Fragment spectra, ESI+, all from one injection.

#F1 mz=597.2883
mz 81.070 abund 16 = C6H9+
mz 83.086 abund 14 = C6H11+
mz 95.050 abund 19 = C6H7O+
mz 97.102 abund 35 = C7H13+
mz 109.065 abund 14 = C7H9O+
mz 109.102 abund 15 = C8H13+
mz 119.086 abund 17 = C9H11+
mz 125.097 abund 51 = C8H13O+
mz 133.101 abund 17 = C10H13+
mz 135.080 abund 14 = C9H11O+
mz 143.071 abund 34 = C7H11O3+
mz 145.101 abund 17
mz 183.063 abund 60 = C7H12NaO4+
mz 189.113 abund 18 = C9H17O4+
mz 199.097 abund 30 = C10H15O4+
mz 211.094 abund 119 = C9H16NaO4+
mz 227.128 abund 77 = C12H19O4+
mz 249.111 abund 15 = C12H18NaO4+
mz 409.183 abund 171 = C19H30NaO8+
mz 423.198 abund 19
mz 437.214 abund 102
mz 597.289 abund 999 = C28H46NaO12+ precursor
Interpretation: Ion formula probably C28H46NaO12+. Retention time: 9.2 min.

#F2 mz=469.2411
mz 81.071 abund 12 = C6H9+
mz 93.070 abund 12 = C7H9+
mz 95.086 abund 10 = C7H11+
mz 97.102 abund 34 = C7H13+
mz 107.086 abund 19 = C8H11+
mz 109.065 abund 11 = C7H9O+
mz 119.086 abund 10 = C9H11+
mz 121.102 abund 11 = C9H13+
mz 125.096 abund 49 = C8H13O+
mz 135.081 abund 14 = C9H11O+
mz 153.092 abund 12 = C9H13O2+
mz 157.102 abund 10 = C12H13+
mz 171.102 abund 13 = C9H15O3+
mz 189.113 abund 28 = C9H17O4+
mz 203.128 abund 15 = C10H19O4+
mz 211.094 abund 102 = C9H16NaO4+
mz 225.110 abund 115 = C10H18NaO4+
mz 245.139 abund 11 = C12H21O5+
mz 259.155 abund 18 = C13H23O5+
mz 267.120 abund 58 = C12H20NaO5+
mz 281.136 abund 140 = C13H22NaO5+
mz 469.241 abund 999 = C22H38NaO9+ precursor
Interpretation: Ion formula probably C22H38NaO9+. Retention time: 9.2 min.

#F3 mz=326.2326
mz 76.040 abund 999 = C2H6NO2+
mz 79.055 abund 212 = C6H7+
mz 81.071 abund 450 = C6H9+
mz 93.070 abund 292 = C7H9+
mz 95.086 abund 495 = C7H11+
mz 98.985 abund 419
mz 107.086 abund 293 = C8H11+
mz 109.102 abund 280 = C8H13+
mz 121.102 abund 399 = C9H13+
mz 123.117 abund 214 = C9H15+
mz 131.086 abund 315 = C10H11+
mz 133.102 abund 294 = C10H13+
mz 135.117 abund 485 = C10H15+
mz 145.101 abund 282
mz 147.117 abund 522 = C11H15+
mz 149.133 abund 346 = C11H17+
mz 159.117 abund 246 = C12H15+
mz 173.132 abund 252 = C13H17+
mz 215.180 abund 788 = C16H23+
mz 233.190 abund 614 = C16H25O+ (loss of C2H7NO3)
mz 251.201 abund 382 = C16H27O2+ (loss of C2H5NO2)
mz 308.223 abund 215 = C18H30NO3+ (loss of H2O)
Interpretation: A weak lead: FA 16:2;O amide of glycine, C18H31NO4, [M+H]+. Estimated probability 0.69. Retention time: 9.3 min.

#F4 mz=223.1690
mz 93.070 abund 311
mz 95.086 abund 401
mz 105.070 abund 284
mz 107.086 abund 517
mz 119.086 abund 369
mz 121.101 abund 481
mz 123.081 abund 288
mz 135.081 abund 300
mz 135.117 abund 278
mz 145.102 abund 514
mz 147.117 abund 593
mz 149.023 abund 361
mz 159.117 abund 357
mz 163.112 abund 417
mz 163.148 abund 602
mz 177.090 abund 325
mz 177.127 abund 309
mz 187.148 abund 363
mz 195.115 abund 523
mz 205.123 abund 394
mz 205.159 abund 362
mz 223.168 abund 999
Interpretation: Losses from the precursor: H2O to 205.159, 2 H2O to 187.148, C2H6O to 177.127, C2H4O2 to 163.148. Fragments with one fitting formula: 163.148 C12H19+, 163.112 C11H15O+, 147.117 C11H15+, 135.117 C10H15+, 135.081 C9H11O+, 123.081 C8H11O+, 121.101 C9H13+, 119.086 C9H11+, 107.086 C8H11+, 105.070 C8H9+, 95.086 C7H11+, 93.070 C7H9+. No formula scored well. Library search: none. Retention time: 8.6 min.

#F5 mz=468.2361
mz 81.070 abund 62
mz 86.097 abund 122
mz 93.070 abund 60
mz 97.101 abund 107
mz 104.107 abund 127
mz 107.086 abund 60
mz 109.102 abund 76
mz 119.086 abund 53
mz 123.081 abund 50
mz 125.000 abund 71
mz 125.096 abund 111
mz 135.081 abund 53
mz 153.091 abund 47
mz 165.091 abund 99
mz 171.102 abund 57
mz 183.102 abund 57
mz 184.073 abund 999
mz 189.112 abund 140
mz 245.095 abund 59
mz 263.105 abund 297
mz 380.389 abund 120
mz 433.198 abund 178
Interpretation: Tentative formulas, best first: C20H39NO9P+ (score 0.62, explains 91%); C25H35NNaO6+ (score 0.11, explains 91%). If C20H39NO9P+: assigned ions: 433.198 C20H34O8P+, 263.105 C11H20O5P+, 245.095 C11H18O4P+, 189.112 C9H17O4+, 184.073 C5H15NO4P+, 183.102 C10H15O3+, 171.102 C9H15O3+, 165.091 C10H13O2+, 153.091 C9H13O2+, 135.081 C9H11O+, 125.096 C8H13O+, 125.000 C2H6O4P+, 123.081 C8H11O+, 119.086 C9H11+, 109.102 C8H13+, 107.086 C8H11+, 104.107 C5H14NO+, 97.101 C7H13+, 93.070 C7H9+, 86.097 C5H12N+, 81.070 C6H9+. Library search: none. Retention time: 9.6 min.

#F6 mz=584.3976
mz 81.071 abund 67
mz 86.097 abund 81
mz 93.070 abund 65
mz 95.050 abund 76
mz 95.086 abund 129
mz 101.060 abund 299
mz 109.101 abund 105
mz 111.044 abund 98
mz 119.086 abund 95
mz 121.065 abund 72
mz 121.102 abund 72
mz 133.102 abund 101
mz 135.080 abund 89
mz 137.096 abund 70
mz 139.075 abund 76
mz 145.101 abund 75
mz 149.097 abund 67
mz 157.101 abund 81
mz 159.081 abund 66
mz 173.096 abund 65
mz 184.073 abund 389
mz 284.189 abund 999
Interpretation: Fragments with one fitting formula: 173.096 C12H13O+, 149.097 C10H13O+, 137.096 C9H13O+, 135.080 C9H11O+, 133.102 C10H13+, 121.102 C9H13+, 121.065 C8H9O+, 119.086 C9H11+, 111.044 C6H7O2+, 109.101 C8H13+, 101.060 C5H9O2+, 93.070 C7H9+. No formula scored well. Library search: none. Retention time: 9.8 min.

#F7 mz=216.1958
mz 81.071 abund 328 = C6H9+
mz 83.086 abund 36
mz 85.102 abund 273 = C6H13+
mz 95.086 abund 411 = C7H11+
mz 137.133 abund 93 = C10H17+ (loss of C2H9NO2)
mz 155.143 abund 224 = C10H19O+ (loss of C2H7NO)
mz 198.185 abund 300 = C12H24NO+ (loss of H2O)
mz 198.221 abund 36
mz 199.169 abund 999 = C12H23O2+ (loss of NH3)
mz 216.196 abund 518 = C12H26NO2+ precursor
Interpretation: Tentatively NAE 10:0, CCCCCCCCCC(=O)NCCO or a related isomer (C12H25NO2, [M+H]+). Likely class: Organonitrogen compounds. Estimated probability 0.50. Retention time: 8.5 min.
Possible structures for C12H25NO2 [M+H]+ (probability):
- NAE 10:0, CCCCCCCCCC(=O)NCCO: 39%
- 2-aminoethyl decanoate, CCCCCCCCCC(=O)OCCN: 7%
- other: 54%

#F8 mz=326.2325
mz 76.040 abund 999 = C2H6NO2+
mz 79.055 abund 326 = C6H7+
mz 81.071 abund 690 = C6H9+
mz 91.055 abund 274 = C7H7+
mz 93.070 abund 442 = C7H9+
mz 95.086 abund 426 = C7H11+
mz 105.070 abund 304 = C8H9+
mz 107.086 abund 498 = C8H11+
mz 109.101 abund 250 = C8H13+
mz 119.086 abund 311 = C9H11+
mz 121.102 abund 505 = C9H13+
mz 133.102 abund 437 = C10H13+
mz 135.117 abund 434 = C10H15+
mz 147.117 abund 690 = C11H15+
mz 149.133 abund 409 = C11H17+
mz 159.117 abund 353 = C12H15+
mz 165.128 abund 378 = C11H17O+
mz 215.179 abund 633 = C16H23+
mz 233.190 abund 407 = C16H25O+ (loss of C2H7NO3)
mz 240.159 abund 462 = C13H22NO3+ (loss of C5H10O)
mz 291.160 abund 250
mz 309.170 abund 298
Interpretation: A weak lead: FA 16:2;O amide of glycine, C18H31NO4, [M+H]+. Estimated probability 0.67. Retention time: 8.7 min.

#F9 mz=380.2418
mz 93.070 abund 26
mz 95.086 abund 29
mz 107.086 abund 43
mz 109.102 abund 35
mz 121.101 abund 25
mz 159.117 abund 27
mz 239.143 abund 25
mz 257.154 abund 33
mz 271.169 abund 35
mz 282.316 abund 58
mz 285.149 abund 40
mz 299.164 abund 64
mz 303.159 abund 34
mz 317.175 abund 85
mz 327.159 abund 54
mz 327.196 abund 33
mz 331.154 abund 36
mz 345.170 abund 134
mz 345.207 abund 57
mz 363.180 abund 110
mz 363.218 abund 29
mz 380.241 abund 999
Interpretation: Fragments with one fitting formula: 159.117 C12H15+, 121.101 C9H13+, 109.102 C8H13+, 107.086 C8H11+, 95.086 C7H11+, 93.070 C7H9+. No formula scored well. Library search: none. Retention time: 8.7 min.

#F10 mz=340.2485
mz 81.071 abund 293 = C6H9+
mz 90.056 abund 999 = C3H8NO2+
mz 93.070 abund 190 = C7H9+
mz 95.086 abund 288 = C7H11+
mz 107.086 abund 141 = C8H11+
mz 109.102 abund 235 = C8H13+
mz 119.086 abund 169 = C9H11+
mz 121.101 abund 159 = C9H13+
mz 133.101 abund 160 = C10H13+
mz 135.117 abund 165 = C10H15+
mz 147.117 abund 143 = C11H15+
mz 159.117 abund 201 = C12H15+
mz 173.133 abund 136 = C13H17+
mz 251.200 abund 150
mz 259.170 abund 233 = C17H23O2+ (loss of C2H11NO2)
mz 263.164 abund 138 = C16H23O3+ (loss of C3H11NO)
mz 277.179 abund 241
mz 287.165 abund 189
mz 305.175 abund 462
mz 308.223 abund 139 = C18H30NO3+ (loss of CH4O)
mz 323.147 abund 195
mz 323.185 abund 514
Interpretation: C19H34NO4+; most likely C19H33NO4 as [M+H]+. No structure assigned. Estimated probability 0.84. Retention time: 8.7 min.

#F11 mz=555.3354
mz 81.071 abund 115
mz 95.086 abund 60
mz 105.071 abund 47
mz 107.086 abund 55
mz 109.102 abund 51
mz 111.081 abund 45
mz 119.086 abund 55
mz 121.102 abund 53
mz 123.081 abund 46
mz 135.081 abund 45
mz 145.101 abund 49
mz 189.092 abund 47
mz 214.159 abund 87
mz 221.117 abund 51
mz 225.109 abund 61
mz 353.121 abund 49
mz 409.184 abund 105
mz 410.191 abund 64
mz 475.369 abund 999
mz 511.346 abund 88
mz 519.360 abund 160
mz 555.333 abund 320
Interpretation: Losses from the precursor: HCl to 519.360. Fragments with one fitting formula: 121.102 C9H13+, 119.086 C9H11+, 109.102 C8H13+, 107.086 C8H11+, 95.086 C7H11+. No formula scored well. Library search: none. Retention time: 9.0 min.

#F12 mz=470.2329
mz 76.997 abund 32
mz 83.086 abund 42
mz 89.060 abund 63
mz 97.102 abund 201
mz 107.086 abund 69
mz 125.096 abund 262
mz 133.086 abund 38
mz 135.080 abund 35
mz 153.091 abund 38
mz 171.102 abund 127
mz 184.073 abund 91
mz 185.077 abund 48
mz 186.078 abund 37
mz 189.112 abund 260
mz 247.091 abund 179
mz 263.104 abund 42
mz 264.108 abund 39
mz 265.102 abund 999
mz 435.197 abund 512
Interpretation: Losses from the precursor: H2O + NH3 to 435.197. Fragments with one fitting formula: 171.102 C9H15O3+, 125.096 C8H13O+, 107.086 C8H11+, 97.102 C7H13+, 89.060 C4H9O2+. No formula scored well. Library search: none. Retention time: 9.6 min.

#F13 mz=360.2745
mz 81.071 abund 239 = C6H9+
mz 90.056 abund 999 = C3H8NO2+
mz 91.055 abund 150 = C7H7+
mz 93.070 abund 203 = C7H9+
mz 95.086 abund 344 = C7H11+
mz 97.102 abund 146 = C7H13+
mz 105.070 abund 165 = C8H9+
mz 107.086 abund 153 = C8H11+
mz 109.102 abund 231 = C8H13+
mz 119.086 abund 275 = C9H11+
mz 121.102 abund 203 = C9H13+
mz 125.096 abund 303 = C8H13O+
mz 133.101 abund 226 = C10H13+
mz 137.096 abund 391 = C9H13O+
mz 147.117 abund 160 = C11H15+
mz 153.091 abund 155 = C9H13O2+
mz 155.107 abund 194 = C9H15O2+
mz 271.227 abund 171 = C16H31O3+ (loss of C3H7NO2)
mz 297.185 abund 153
mz 325.180 abund 259
mz 343.153 abund 235
mz 343.217 abund 190
Interpretation: Ion formula probably C19H38NO5+. Estimated probability 0.83. Retention time: 8.9 min.

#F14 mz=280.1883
mz 81.071 abund 31 = C6H9+
mz 93.070 abund 29 = C7H9+
mz 95.086 abund 52 = C7H11+
mz 107.086 abund 40 = C8H11+
mz 109.101 abund 49 = C8H13+
mz 119.085 abund 34 = C9H11+
mz 133.101 abund 25 = C10H13+
mz 145.101 abund 28
mz 147.116 abund 30 = C11H15+
mz 180.138 abund 33 = C11H18NO+
mz 189.127 abund 24
mz 203.144 abund 30 = C14H19O+ (loss of H8NNaO2)
mz 217.159 abund 51
mz 231.137 abund 57
mz 234.157 abund 25
mz 244.140 abund 31
mz 245.154 abund 71
mz 262.148 abund 28
mz 262.186 abund 41
mz 263.127 abund 29
mz 263.165 abund 142
mz 280.188 abund 999 = C14H27NNaO3+ precursor
Interpretation: Ion formula C14H27NNaO3+; adduct and structure open. This ion alone may not settle the call. Estimated probability 0.98. Retention time: 9.1 min.

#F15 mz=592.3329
mz 83.086 abund 58 = C6H11+
mz 97.102 abund 187 = C7H13+
mz 107.086 abund 67 = C8H11+
mz 125.060 abund 52 = C7H9O2+
mz 125.096 abund 284 = C8H13O+
mz 143.070 abund 170 = C7H11O3+
mz 153.091 abund 88 = C9H13O2+
mz 171.102 abund 111 = C9H15O3+
mz 189.112 abund 245 = C9H17O4+
mz 199.097 abund 193 = C10H15O4+
mz 213.112 abund 73 = C11H17O4+
mz 227.128 abund 999 = C12H19O4+
mz 245.138 abund 105 = C12H21O5+
mz 351.181 abund 50
mz 369.191 abund 159 = C19H29O7+
mz 387.201 abund 330 = C19H31O8+
mz 397.222 abund 140 = C21H33O7+
mz 401.217 abund 44 = C20H33O8+
mz 415.233 abund 191 = C21H35O8+
mz 521.274 abund 65 = C28H41O9+ (loss of H9NO3)
mz 539.285 abund 154 = C28H43O10+ (loss of 2 H2O + NH3)
mz 557.296 abund 119 = C28H45O11+ (loss of H2O + NH3)
Interpretation: Ion formula probably C28H50NO12+. Retention time: 9.2 min.

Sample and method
Source given for the study: environmental samples
MS platform: Q Exactive
Preparation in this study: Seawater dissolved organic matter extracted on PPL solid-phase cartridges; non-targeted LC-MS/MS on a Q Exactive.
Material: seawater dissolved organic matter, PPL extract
Extract: PPL solid-phase extraction
Setting: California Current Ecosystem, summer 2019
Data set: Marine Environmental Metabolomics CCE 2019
